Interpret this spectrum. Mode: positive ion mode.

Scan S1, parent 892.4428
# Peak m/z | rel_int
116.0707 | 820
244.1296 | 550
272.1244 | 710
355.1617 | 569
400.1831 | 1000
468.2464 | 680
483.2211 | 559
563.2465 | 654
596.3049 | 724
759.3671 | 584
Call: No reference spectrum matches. No confident formula. By mass alone: 116.0707 C5H10NO2+. RT 2.7 min.

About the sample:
Source: Bacillus sp. BK100
Mass spectrometer: Q Exactive
Preparation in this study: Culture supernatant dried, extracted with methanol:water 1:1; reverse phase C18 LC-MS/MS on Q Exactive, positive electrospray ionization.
Material: culture supernatant
Method: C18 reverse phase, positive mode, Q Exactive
Strain: Bacillus sp. BK100
Extract: methanol-water (1:1)
Medium: R2A
Study: Populus trees 153 microbial isolates
